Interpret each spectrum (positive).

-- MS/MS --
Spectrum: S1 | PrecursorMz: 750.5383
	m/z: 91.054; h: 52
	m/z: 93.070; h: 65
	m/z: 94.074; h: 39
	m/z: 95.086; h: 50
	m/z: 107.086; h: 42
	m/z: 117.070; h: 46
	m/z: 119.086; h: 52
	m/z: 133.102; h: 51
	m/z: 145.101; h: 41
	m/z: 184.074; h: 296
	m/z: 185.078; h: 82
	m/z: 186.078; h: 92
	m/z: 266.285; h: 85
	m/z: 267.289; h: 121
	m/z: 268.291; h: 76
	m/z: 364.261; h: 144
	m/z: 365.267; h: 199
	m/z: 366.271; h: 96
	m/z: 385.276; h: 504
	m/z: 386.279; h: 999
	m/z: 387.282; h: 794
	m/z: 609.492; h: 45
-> Fragments with one fitting formula: 133.102 C10H13+, 119.086 C9H11+, 95.086 C7H11+, 93.070 C7H9+, 91.054 C7H7+. RT 19.8 min.

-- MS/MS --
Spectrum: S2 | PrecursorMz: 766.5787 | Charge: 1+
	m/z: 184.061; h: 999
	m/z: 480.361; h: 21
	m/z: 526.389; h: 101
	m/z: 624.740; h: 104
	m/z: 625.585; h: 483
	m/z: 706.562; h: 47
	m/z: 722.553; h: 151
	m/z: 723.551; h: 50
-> Ion formula probably C44H81NO7P+. Class: Glycerophospholipids. A better scan would help confirm this. Confidence 0.70. RT 19.8 min.
Assigned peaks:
  184.061 = C8H10NO4+
  526.389 = C26H57NO7P+
  625.585 = C42H75NO2+•
  722.553 = C42H77NO6P+ (loss of C2H4O)

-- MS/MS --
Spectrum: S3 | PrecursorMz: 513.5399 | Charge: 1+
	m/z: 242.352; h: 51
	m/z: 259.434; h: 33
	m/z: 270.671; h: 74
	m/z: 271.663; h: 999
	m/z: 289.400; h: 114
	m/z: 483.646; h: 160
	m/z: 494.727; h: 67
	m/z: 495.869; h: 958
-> Reads as inorganic or metal-containing ion. A better scan would help confirm this. Confidence 0.78. RT 19.8 min.

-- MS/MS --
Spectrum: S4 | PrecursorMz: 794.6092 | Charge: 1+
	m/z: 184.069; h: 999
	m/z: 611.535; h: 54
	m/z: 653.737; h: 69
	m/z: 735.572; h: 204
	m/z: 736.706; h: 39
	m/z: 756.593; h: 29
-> Ion formula probably C46H85NO7P+. Much of the strong signal is not assigned to this ion. RT 20.4 min.

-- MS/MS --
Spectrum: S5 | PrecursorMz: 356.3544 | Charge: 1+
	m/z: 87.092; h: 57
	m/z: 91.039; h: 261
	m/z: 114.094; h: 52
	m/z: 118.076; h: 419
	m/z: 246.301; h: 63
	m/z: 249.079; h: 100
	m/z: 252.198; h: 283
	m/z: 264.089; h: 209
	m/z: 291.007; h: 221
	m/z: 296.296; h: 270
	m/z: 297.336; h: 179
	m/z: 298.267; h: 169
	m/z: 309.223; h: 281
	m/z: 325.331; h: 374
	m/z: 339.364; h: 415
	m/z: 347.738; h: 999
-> Ion formula probably C22H46NO2+. Much of the strong signal is not assigned to this ion. RT 20.3 min.

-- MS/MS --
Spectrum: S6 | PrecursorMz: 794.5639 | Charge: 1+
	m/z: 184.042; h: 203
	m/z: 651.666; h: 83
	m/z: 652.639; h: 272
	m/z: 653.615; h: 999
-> Ion formula probably C45H79NO8P+. What was isolated is the M+2 isotope of that ion. Confidence 0.51. RT 20.8 min.

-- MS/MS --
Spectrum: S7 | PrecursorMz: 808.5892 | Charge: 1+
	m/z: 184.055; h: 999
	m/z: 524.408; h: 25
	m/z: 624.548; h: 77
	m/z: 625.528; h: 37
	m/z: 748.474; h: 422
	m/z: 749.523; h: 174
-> Ion formula probably C46H83NO8P+. A better scan would help confirm this. Much of the strong signal is not assigned to this ion. RT 19.7 min.

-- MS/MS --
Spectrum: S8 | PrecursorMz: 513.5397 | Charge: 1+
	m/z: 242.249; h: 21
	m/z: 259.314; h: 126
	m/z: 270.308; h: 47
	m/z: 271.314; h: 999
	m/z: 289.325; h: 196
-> Reads as inorganic or metal-containing ion. A better scan would help confirm this. Confidence 0.78. RT 20.0 min.

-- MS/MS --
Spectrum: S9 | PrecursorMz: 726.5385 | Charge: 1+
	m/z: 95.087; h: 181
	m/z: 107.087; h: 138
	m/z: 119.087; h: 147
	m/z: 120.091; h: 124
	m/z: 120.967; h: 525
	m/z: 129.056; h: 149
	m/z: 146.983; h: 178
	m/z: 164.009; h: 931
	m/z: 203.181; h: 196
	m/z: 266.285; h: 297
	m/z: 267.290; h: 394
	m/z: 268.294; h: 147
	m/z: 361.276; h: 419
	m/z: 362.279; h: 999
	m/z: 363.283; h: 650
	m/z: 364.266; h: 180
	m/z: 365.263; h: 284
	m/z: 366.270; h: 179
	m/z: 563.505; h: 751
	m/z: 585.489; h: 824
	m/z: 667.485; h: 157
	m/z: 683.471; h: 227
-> Ion formula probably C41H75NO7P+. What was isolated is the M+2 isotope of that ion. Confidence 0.69. RT 20.3 min.

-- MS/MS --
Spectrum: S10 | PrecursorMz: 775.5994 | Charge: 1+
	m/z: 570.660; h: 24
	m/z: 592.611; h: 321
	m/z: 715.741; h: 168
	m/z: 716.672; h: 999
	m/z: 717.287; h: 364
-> Ion formula probably C42H84N2O8P+. A better scan would help confirm this. Much of the strong signal is not assigned to this ion. RT 19.6 min.

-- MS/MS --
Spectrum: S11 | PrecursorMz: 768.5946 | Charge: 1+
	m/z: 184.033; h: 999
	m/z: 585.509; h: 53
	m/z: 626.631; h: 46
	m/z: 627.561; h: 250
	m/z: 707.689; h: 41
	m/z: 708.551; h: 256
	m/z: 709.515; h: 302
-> Ion formula probably C44H83NO7P+. Confidence 0.51. RT 20.1 min.
Assigned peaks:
  708.551 = C42H77O6P+•

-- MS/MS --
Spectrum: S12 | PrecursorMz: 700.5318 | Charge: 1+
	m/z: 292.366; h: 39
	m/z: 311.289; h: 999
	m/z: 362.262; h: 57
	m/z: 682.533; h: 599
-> Ion formula probably C39H75NO7P+. Confidence 0.54. RT 20.3 min.

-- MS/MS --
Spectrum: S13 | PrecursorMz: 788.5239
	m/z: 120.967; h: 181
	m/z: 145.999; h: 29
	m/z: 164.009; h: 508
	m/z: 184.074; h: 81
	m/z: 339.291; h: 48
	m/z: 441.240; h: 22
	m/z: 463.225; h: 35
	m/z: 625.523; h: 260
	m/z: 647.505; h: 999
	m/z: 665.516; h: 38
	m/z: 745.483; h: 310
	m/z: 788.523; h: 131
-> Ion formula probably C43H76NNaO8P+. Class: Glycerophospholipids. Confidence 0.84. RT 19.5 min.
Assigned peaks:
  164.009 = C2H8NNaO4P+
  339.291 = C21H39O3+
  625.523 = C41H69O4+ (loss of C2H7NNaO4P)
  745.483 = C41H71NaO8P+ (loss of C2H5N)
  788.523 = precursor

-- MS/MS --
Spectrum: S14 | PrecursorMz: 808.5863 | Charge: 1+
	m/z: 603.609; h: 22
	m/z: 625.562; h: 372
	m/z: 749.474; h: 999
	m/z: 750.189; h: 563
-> The ion is C44H84NNaO8P+. A better scan would help confirm this. Much of the strong signal is not assigned to this ion. RT 20.8 min.

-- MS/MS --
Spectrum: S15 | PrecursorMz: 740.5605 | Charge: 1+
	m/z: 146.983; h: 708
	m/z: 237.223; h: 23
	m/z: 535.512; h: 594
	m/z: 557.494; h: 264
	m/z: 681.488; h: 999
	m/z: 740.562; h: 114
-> A weak lead: PC O-32:1, C40H80NO7P, [M+Na]+. Confidence 0.55. RT 20.0 min.
Assigned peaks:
  146.983 = C2H5NaO4P+
  535.512 = C35H67O3+
  557.494 = C35H66NaO3+ (loss of C5H14NO4P)
  681.488 = C37H71NaO7P+ (loss of C3H9N)
  740.562 = precursor

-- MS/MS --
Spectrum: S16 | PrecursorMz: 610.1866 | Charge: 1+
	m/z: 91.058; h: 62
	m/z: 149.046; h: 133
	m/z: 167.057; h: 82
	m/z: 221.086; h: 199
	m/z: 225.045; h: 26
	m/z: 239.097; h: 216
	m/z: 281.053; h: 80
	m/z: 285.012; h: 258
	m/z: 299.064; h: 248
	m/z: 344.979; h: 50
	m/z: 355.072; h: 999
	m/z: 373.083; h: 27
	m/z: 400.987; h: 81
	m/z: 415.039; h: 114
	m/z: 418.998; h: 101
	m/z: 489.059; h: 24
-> Reads as siloxane background ion. Confidence 0.95. RT 20.7 min.

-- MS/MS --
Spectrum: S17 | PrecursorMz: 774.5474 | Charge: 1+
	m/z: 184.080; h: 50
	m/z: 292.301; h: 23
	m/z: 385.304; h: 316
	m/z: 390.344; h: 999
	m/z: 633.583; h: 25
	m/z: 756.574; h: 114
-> Ion formula probably C45H77NO7P+. RT 20.1 min.

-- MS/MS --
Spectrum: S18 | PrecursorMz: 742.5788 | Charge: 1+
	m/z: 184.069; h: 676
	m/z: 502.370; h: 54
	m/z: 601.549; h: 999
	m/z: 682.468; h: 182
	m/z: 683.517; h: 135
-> Ion formula probably C42H81NO7P+. A better scan would help confirm this. Confidence 0.88. RT 20.2 min.
Assigned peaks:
  502.370 = C27H53NO5P+

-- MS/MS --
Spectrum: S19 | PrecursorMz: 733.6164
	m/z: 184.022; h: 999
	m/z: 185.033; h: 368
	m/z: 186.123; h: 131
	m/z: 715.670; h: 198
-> Ion formula probably C41H84N2O6P+. What was isolated is the M+2 isotope of that ion. RT 20.6 min.

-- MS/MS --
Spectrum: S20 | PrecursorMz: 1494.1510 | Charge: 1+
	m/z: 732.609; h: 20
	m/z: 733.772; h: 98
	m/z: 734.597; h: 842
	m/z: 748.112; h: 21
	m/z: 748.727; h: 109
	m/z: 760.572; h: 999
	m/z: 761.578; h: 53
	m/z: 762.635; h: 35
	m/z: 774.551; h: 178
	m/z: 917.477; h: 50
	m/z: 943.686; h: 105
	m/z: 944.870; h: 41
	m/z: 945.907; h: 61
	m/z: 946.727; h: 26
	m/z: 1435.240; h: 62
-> Ion formula probably C80H164N2NaO16P2+. Another ion of the same compound would help confirm this. Much of the strong signal is not assigned to this ion. RT 20.6 min.

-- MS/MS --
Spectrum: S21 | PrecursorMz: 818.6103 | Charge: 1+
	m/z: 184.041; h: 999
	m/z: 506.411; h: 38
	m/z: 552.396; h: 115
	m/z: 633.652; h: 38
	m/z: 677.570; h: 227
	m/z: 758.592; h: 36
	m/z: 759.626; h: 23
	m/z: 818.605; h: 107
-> Likely the lipid PC O-40:7 (C48H84NO7P, [M+H]+). A better scan would help confirm this. Confidence 0.76. RT 20.1 min.
Assigned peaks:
  184.041 = C11H6NO2+
  552.396 = C32H57O5P+•
  818.605 = precursor

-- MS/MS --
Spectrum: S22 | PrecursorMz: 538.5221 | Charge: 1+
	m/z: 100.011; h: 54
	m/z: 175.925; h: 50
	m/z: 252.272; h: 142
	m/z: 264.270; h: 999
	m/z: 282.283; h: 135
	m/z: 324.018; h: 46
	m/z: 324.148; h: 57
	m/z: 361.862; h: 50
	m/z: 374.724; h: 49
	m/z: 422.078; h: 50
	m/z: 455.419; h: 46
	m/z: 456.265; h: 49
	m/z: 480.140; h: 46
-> Lipid Cer 34:1;O2 (C34H67NO3, [M+H]+); chains and positions are not fixed. A better scan would help confirm this. Confidence 0.93. RT 21.0 min.
Assigned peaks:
  264.270 = C18H34N+

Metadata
Organism or sample type: Homo sapiens
Instrument: LTQ Orbitrap Velos
Time: 48 h
Material: cells
Strain: HEK293T
Treatment: viral protein E plasmid
Data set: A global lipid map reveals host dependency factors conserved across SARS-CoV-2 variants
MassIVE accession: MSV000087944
